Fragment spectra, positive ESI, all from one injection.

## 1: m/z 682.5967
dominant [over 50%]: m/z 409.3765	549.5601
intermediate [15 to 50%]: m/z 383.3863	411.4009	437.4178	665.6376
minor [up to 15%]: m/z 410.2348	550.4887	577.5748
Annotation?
Ion formula C41H80NO6+; adduct and structure open. A better scan would help confirm this. Eluted at 64.0 min.

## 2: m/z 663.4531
dominant [over 50%]: m/z 495.2660 [C30H40O4P+]	551.3281 [C34H48O4P+]
intermediate [15 to 50%]: m/z 607.3909 [C38H56O4P+ (loss of C4H8)]
minor [up to 15%]: m/z 439.2034 [C26H32O4P+]	663.4573 [C42H64O4P+ precursor]
Which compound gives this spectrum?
Likely Tris(2,4-di-tert-butylphenyl)phosphate, CC(C)(C)c1ccc(OP(=O)(Oc2ccc(C(C)(C)C)cc2C(C)(C)C)Oc2ccc(C(C)(C)C)cc2C(C)(C)C)c(C(C)(C)C)c1 (C42H63O4P, [M+H]+). Class: Organic phosphoric acids and derivatives. Confidence 0.80. Eluted at 64.7 min.
Candidates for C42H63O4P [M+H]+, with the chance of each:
- Tris(2,4-di-tert-butylphenyl)phosphate, CC(C)(C)c1ccc(OP(=O)(Oc2ccc(C(C)(C)C)cc2C(C)(C)C)Oc2ccc(C(C)(C)C)cc2C(C)(C)C)c(C(C)(C)C)c1: 80%
- tris(3,5-ditert-butylphenyl) phosphate, CC(C)(C)c1cc(OP(=O)(Oc2cc(C(C)(C)C)cc(C(C)(C)C)c2)Oc2cc(C(C)(C)C)cc(C(C)(C)C)c2)cc(C(C)(C)C)c1: 4%
- other: 16%

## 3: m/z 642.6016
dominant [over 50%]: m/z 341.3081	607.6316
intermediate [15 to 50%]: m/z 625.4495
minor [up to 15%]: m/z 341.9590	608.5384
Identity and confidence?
Ion formula C39H80NO5+; adduct and structure open. Eluted at 64.4 min.

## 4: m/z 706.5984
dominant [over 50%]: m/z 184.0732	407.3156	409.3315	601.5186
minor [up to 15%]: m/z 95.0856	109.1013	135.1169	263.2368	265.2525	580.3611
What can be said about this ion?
Small ions: 109.1013 C8H13+, 95.0856 C7H11+. No confident formula. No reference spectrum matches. Eluted at 62.8 min.

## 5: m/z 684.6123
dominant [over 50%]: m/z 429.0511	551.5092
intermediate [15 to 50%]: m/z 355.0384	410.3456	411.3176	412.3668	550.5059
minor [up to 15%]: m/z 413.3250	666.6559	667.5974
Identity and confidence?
Tentative composition C41H82NO6+. Eluted at 64.0 min.

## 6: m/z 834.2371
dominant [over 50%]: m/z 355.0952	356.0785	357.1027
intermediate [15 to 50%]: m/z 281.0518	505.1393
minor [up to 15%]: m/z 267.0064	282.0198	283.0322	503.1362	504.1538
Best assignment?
Reads as siloxane background ion. A better scan would help confirm this. Confidence 0.93. Eluted at 64.3 min.

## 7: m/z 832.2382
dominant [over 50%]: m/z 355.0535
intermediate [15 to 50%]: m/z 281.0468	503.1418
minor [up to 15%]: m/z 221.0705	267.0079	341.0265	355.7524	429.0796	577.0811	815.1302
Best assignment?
Reads as siloxane background ion. A better scan would help confirm this. Confidence 0.93. Eluted at 64.3 min.

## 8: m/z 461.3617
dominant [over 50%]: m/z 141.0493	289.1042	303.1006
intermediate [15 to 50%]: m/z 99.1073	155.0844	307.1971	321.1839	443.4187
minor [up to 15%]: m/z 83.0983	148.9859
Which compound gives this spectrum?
Ion formula C29H49O4+; adduct and structure open. A better scan would help confirm this. Much of the strong signal is not assigned to this ion. Eluted at 63.2 min.

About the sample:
Organism: Mus musculus
Mass spectrometer: LTQ Orbitrap Velos Pro
Study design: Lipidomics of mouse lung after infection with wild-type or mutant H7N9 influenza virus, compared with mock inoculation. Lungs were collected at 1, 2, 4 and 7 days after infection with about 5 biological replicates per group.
Material: lung
Method: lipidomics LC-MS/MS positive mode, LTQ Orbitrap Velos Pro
Time: 1 days
Title: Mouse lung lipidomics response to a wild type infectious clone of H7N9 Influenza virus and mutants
Keywords: omics, lipidomics, H7N9
MassIVE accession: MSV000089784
